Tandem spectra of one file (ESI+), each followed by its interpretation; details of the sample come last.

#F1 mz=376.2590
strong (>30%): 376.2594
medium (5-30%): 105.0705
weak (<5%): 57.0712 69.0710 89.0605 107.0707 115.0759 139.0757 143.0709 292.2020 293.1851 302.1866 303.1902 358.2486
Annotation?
[M+H]+ of C21H33N3O3; a weak lead is CC(C)(C)C(=O)Nc1cc(NC(=O)C(C)(C)C)cc(NC(=O)C(C)(C)C)c1 or something close to it. Elutes at 15.8 min.
Possible structures for C21H33N3O3 [M+H]+ (probability): CC(C)(C)C(=O)Nc1cc(NC(=O)C(C)(C)C)cc(NC(=O)C(C)(C)C)c1 (0.23); CC(C)(C)C(=O)c1c(N)c(C(=O)C(C)(C)C)c(N)c(C(=O)C(C)(C)C)c1N (0.03); something else (0.74)
Peak formulas, by exact mass: 69.0710 = C5H9+; 105.0705 = C8H9+; 107.0707 = C4H11O3+; 115.0759 = C6H11O2+; 139.0757 = C8H11O2+; 292.2020 = C16H26N3O2+ (loss of C5H8O); 302.1866 = C17H24N3O2+ (loss of C4H10O); 358.2486 = C21H32N3O2+ (loss of H2O); 376.2594 = precursor

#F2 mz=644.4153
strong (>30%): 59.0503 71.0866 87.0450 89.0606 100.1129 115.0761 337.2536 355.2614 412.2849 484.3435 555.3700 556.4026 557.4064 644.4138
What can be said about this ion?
Tentative formulas, best first: C37H58NO8+ (91% of fragment height). If C37H58NO8+: main product ions: 556.4026 C34H54NO5+, 555.3700 C34H51O6+, 484.3435 C30H46NO4+, 412.2849 C26H38NO3+, 337.2536 C24H33O+, 115.0761 C6H11O2+, 100.1129 C6H14N+, 87.0450 C4H7O2+, 71.0866 C5H11+, 59.0503 C3H7O+. Elutes at 15.8 min.

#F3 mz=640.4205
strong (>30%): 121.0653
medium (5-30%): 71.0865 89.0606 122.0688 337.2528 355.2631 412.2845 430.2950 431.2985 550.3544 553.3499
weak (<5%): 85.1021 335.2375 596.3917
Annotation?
Ion formula probably C38H58NO7+. Elutes at 15.8 min.
Peak formulas, by exact mass: 71.0865 = C5H11+; 85.1021 = C6H13+; 121.0653 = C8H9O+; 335.2375 = C24H31O+; 337.2528 = C24H33O+; 355.2631 = C24H35O2+; 412.2845 = C26H38NO3+; 430.2950 = C26H40NO4+; 550.3544 = C34H48NO5+ (loss of C4H10O2)

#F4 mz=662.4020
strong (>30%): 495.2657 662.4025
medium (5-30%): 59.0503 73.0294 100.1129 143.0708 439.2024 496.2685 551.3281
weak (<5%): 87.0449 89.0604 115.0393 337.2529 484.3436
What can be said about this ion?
Ion formula probably C38H57NNaO7+. Another ion of the same compound would help confirm this. Elutes at 15.8 min.
Peak formulas, by exact mass: 59.0503 = C3H7O+; 73.0294 = C3H5O2+; 87.0449 = C4H7O2+; 100.1129 = C6H14N+; 115.0393 = C5H7O3+; 439.2024 = C25H29NO6+•; 495.2657 = C29H37NO6+•; 551.3281 = C33H45NO6+•; 662.4025 = precursor

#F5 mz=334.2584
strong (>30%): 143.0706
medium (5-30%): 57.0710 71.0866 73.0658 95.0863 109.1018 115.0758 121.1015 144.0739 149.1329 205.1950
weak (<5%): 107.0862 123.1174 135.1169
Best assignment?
Ion formula probably C17H36NO5+. Elutes at 15.8 min.
Possible structures for C17H32O5 [M+NH4]+ (probability): 7-(10-hydroxydecoxy)-7-oxoheptanoic acid, O=C(O)CCCCCC(=O)OCCCCCCCCCCO (0.20); something else (0.80)
Peak formulas, by exact mass: 57.0710 = C4H9+; 71.0866 = C5H11+; 73.0658 = C4H9O+; 95.0863 = C7H11+; 109.1018 = C8H13+; 115.0758 = C6H11O2+; 121.1015 = C9H13+; 123.1174 = C9H15+; 135.1169 = C10H15+; 149.1329 = C11H17+; 205.1950 = C15H25+

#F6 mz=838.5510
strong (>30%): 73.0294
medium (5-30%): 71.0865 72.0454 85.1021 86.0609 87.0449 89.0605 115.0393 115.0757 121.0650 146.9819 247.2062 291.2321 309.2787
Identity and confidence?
Ion formula probably C42H80NO15+. Elutes at 15.9 min.
Peak formulas, by exact mass: 71.0865 = C5H11+; 73.0294 = C3H5O2+; 85.1021 = C6H13+; 87.0449 = C4H7O2+; 89.0605 = C4H9O2+; 115.0393 = C5H7O3+; 115.0757 = C6H11O2+; 121.0650 = C8H9O+; 247.2062 = C17H27O+; 291.2321 = C19H31O2+; 309.2787 = C20H37O2+

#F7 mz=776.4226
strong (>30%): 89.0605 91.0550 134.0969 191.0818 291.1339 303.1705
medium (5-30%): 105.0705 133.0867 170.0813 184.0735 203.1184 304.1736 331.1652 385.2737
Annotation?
Low-mass fragments fit 134.0969 C9H12N+, 105.0705 C8H9+, 91.0550 C7H7+, 89.0605 C4H9O2+. Often a marker: 91.0550 (benzyl or tropylium), 89.0605 (polyethylene glycol unit); isomers are possible. Elutes at 15.9 min.

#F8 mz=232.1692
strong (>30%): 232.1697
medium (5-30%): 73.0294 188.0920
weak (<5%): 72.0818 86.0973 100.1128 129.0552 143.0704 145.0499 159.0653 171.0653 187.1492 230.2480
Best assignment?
Low-mass fragments fit 100.1128 C6H14N+, 86.0973 C5H12N+, 72.0818 C4H10N+. Elutes at 15.9 min.

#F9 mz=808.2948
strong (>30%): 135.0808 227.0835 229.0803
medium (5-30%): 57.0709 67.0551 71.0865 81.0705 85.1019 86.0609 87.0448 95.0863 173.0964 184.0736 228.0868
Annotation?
Low-mass fragments fit 95.0863 C7H11+, 87.0448 C4H7O2+, 86.0609 C4H8NO+, 85.1019 C6H13+, 81.0705 C6H9+, 71.0865 C5H11+, 67.0551 C5H7+, 57.0709 C4H9+. Elutes at 15.9 min.

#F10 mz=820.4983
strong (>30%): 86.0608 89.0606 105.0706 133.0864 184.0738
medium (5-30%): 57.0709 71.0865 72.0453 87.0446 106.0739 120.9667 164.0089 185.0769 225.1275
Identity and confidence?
Low-mass fragments fit 105.0706 C8H9+, 89.0606 C4H9O2+, 87.0446 C4H7O2+, 86.0608 C4H8NO+, 72.0453 C3H6NO+, 71.0865 C5H11+, 57.0709 C4H9+. Often a marker: 89.0606 (polyethylene glycol unit); isomers are possible. Elutes at 15.9 min.

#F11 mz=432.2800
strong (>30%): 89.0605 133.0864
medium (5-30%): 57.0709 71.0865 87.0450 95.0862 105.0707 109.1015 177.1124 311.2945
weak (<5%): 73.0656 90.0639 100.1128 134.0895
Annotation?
Likely Nonaethylene glycol, OCCOCCOCCOCCOCCOCCOCCOCCOCCO (C18H38O10, [M+NH4]+). Elutes at 15.9 min.
Possible structures for C18H38O10 [M+NH4]+ (probability): Nonaethylene glycol, OCCOCCOCCOCCOCCOCCOCCOCCOCCO (0.84); something else (0.16)
Peak formulas, by exact mass: 57.0709 = C4H9+; 71.0865 = C5H11+; 73.0656 = C4H9O+; 87.0450 = C4H7O2+; 89.0605 = C4H9O2+ (*CCOCCO); 95.0862 = C7H11+; 105.0707 = C8H9+; 109.1015 = C8H13+; 133.0864 = C6H13O3+ (*CCOCCOCCO); 177.1124 = C8H17O4+ (*CCOCCOCCOCCO)

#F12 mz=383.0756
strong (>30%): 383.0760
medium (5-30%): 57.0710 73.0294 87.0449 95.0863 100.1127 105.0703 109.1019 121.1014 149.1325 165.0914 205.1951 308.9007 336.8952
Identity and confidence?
Low-mass fragments fit 149.1325 C11H17+, 121.1014 C9H13+, 109.1019 C8H13+, 105.0703 C8H9+, 100.1127 C6H14N+, 95.0863 C7H11+, 87.0449 C4H7O2+, 73.0294 C3H5O2+, 57.0710 C4H9+. Elutes at 15.9 min.

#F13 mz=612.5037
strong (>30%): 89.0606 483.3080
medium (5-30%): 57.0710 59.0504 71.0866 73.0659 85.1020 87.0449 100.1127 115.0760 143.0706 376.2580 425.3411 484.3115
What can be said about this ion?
The ion is C32H70NO9+. Elutes at 15.9 min.
Peak formulas, by exact mass: 57.0710 = C4H9+; 59.0504 = C3H7O+; 71.0866 = C5H11+; 73.0659 = C4H9O+; 85.1020 = C6H13+; 87.0449 = C4H7O2+; 115.0760 = C6H11O2+

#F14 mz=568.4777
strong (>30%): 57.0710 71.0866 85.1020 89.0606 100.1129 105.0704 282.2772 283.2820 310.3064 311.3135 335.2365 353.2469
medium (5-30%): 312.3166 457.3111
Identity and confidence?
Ion formula probably C30H66NO8+. Some main peaks are unassigned, so the spectrum may be mixed. Elutes at 15.9 min.

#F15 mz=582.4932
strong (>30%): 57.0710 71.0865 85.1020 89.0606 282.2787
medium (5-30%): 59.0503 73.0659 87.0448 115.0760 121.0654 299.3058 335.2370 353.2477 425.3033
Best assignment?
Ion formula probably C31H68NO8+. Elutes at 15.9 min.
Peak formulas, by exact mass: 57.0710 = C4H9+; 59.0503 = C3H7O+; 71.0865 = C5H11+; 73.0659 = C4H9O+; 85.1020 = C6H13+; 87.0448 = C4H7O2+; 115.0760 = C6H11O2+; 121.0654 = C8H9O+; 282.2787 = C18H36NO+

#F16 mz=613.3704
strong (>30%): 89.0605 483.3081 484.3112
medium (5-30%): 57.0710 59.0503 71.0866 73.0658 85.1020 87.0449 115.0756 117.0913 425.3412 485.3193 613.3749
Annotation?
Low-mass fragments fit 89.0605 C4H9O2+, 87.0449 C4H7O2+, 85.1020 C6H13+, 73.0658 C4H9O+, 71.0866 C5H11+, 59.0503 C3H7O+, 57.0710 C4H9+. Often a marker: 89.0605 (polyethylene glycol unit); isomers are possible. Elutes at 15.9 min.

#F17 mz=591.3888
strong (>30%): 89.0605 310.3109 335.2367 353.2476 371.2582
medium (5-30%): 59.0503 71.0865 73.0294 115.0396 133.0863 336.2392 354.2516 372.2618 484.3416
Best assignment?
Ion formula probably C34H55O8+. Another ion of the same compound would help confirm this. Elutes at 15.9 min.
Peak formulas, by exact mass: 59.0503 = C3H7O+; 71.0865 = C5H11+; 73.0294 = C3H5O2+; 115.0396 = C5H7O3+; 353.2476 = C24H33O2+; 371.2582 = C24H35O3+; 484.3416 = C27H48O7+•

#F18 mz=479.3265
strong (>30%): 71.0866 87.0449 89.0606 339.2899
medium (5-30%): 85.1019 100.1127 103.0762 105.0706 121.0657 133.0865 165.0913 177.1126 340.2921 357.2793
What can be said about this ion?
Low-mass fragments fit 121.0657 C8H9O+, 105.0706 C8H9+, 103.0762 C5H11O2+, 100.1127 C6H14N+, 89.0606 C4H9O2+, 87.0449 C4H7O2+, 85.1019 C6H13+, 71.0866 C5H11+. Often a marker: 89.0606 (polyethylene glycol unit); isomers are possible. Elutes at 16.0 min.

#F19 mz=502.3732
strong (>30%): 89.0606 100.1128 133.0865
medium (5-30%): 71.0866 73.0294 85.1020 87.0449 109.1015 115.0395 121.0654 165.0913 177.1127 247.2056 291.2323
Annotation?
The ion is C27H52NO7+. A better scan would help confirm this. Elutes at 16.0 min.
Peak formulas, by exact mass: 71.0866 = C5H11+; 73.0294 = C3H5O2+; 85.1020 = C6H13+; 87.0449 = C4H7O2+; 109.1015 = C8H13+; 115.0395 = C5H7O3+; 121.0654 = C8H9O+; 165.0913 = C10H13O2+; 247.2056 = C17H27O+

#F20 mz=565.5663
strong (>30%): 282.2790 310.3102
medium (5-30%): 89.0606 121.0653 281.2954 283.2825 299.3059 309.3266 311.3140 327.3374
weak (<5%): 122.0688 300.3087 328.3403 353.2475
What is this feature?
[M+H]+ of C36H72N2O2; probably N-[2-(hexadecanoylamino)ethyl]octadecanamide, CCCCCCCCCCCCCCCCCC(=O)NCCNC(=O)CCCCCCCCCCCCCCC or a near isomer. Class: Fatty Acyls. Elutes at 16.0 min.
Possible structures for C36H72N2O2 [M+H]+ (probability): N-[2-(hexadecanoylamino)ethyl]octadecanamide, CCCCCCCCCCCCCCCCCC(=O)NCCNC(=O)CCCCCCCCCCCCCCC (0.73); something else (0.27)
Peak formulas, by exact mass: 121.0653 = C8H9O+; 281.2954 = C18H37N2+; 282.2790 = C18H36NO+; 299.3059 = C18H39N2O+; 309.3266 = C20H41N2+; 310.3102 = C20H40NO+; 327.3374 = C20H43N2O+

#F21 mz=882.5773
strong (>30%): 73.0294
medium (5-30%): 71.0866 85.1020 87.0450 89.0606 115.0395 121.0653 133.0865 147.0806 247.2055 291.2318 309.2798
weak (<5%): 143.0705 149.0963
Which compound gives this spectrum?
Low-mass fragments fit 115.0395 C5H7O3+, 89.0606 C4H9O2+, 87.0450 C4H7O2+, 85.1020 C6H13+, 73.0294 C3H5O2+, 71.0866 C5H11+. Often a marker: 89.0606 (polyethylene glycol unit); isomers are possible. Elutes at 16.0 min.

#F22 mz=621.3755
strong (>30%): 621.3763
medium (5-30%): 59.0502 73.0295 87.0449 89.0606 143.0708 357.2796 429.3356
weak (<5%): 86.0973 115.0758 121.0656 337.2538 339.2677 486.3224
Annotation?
Low-mass fragments fit 121.0656 C8H9O+, 89.0606 C4H9O2+, 87.0449 C4H7O2+, 86.0973 C5H12N+, 73.0295 C3H5O2+, 59.0502 C3H7O+. Often a marker: 89.0606 (polyethylene glycol unit), 86.0973 (leucine or isoleucine immonium); isomers are possible. Elutes at 16.0 min.

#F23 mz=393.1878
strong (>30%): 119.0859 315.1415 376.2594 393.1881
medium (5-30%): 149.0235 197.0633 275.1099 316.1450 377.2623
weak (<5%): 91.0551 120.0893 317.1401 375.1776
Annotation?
Neutral losses: C6H6 to 315.1415. Low-mass fragments fit 119.0859 C9H11+. Elutes at 16.0 min.

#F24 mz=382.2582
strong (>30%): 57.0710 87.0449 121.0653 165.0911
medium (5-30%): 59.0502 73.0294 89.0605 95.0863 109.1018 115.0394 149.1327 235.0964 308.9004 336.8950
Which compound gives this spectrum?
Ion C21H36NO5+, likely [M+NH4]+ of C21H32O5; structure open. Elutes at 16.0 min.
Peak formulas, by exact mass: 57.0710 = C4H9+; 59.0502 = C3H7O+; 73.0294 = C3H5O2+; 87.0449 = C4H7O2+; 95.0863 = C7H11+; 109.1018 = C8H13+; 115.0394 = C5H7O3+; 121.0653 = C8H9O+; 149.1327 = C11H17+; 165.0911 = C10H13O2+

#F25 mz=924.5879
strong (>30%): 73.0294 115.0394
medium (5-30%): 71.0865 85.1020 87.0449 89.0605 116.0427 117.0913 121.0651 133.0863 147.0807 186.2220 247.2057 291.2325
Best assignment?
Low-mass fragments fit 115.0394 C5H7O3+, 89.0605 C4H9O2+, 87.0449 C4H7O2+, 85.1020 C6H13+, 73.0294 C3H5O2+, 71.0865 C5H11+. Often a marker: 89.0605 (polyethylene glycol unit); isomers are possible. Elutes at 16.0 min.

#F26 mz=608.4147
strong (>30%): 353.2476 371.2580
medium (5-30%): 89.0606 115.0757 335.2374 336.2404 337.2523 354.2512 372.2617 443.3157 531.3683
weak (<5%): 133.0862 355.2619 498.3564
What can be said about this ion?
Ion formula probably C34H58NO8+. Elutes at 16.0 min.
Peak formulas, by exact mass: 115.0757 = C6H11O2+; 371.2580 = C24H35O3+; 443.3157 = C28H43O4+; 531.3683 = C32H51O6+ (loss of C2H7NO2)

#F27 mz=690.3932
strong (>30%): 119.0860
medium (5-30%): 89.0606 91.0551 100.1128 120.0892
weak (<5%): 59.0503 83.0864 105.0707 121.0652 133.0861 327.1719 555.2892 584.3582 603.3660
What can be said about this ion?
Low-mass fragments fit 119.0860 C9H11+, 100.1128 C6H14N+, 91.0551 C7H7+, 89.0606 C4H9O2+. Elutes at 16.0 min.

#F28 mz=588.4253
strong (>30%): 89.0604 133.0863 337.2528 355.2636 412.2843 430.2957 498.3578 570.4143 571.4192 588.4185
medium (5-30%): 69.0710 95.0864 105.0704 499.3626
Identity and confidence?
Ion formula probably C35H58NO6+. Elutes at 16.0 min.
Peak formulas, by exact mass: 69.0710 = C5H9+; 95.0864 = C7H11+; 105.0704 = C8H9+; 337.2528 = C24H33O+; 355.2636 = C24H35O2+; 412.2843 = C26H38NO3+; 430.2957 = C26H40NO4+; 498.3578 = C31H48NO4+ (loss of C4H10O2); 570.4143 = C35H56NO5+ (loss of H2O)

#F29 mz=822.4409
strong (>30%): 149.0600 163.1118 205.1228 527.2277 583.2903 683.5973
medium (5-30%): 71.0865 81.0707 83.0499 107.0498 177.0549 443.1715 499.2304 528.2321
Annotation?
Low-mass fragments fit 83.0499 C5H7O+, 81.0707 C6H9+, 71.0865 C5H11+. Elutes at 16.0 min.

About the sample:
Organism: Fusarium fujikuroi
Acquired on: Q Exactive
Study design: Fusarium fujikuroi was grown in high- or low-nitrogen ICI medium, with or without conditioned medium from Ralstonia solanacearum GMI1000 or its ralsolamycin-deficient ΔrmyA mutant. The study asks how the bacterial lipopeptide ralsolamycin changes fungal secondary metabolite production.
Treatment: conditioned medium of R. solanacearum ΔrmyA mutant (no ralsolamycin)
Material: culture extract
Medium: high-nitrogen ICI medium (60 mM NH4NO3)
Title: Fusarium
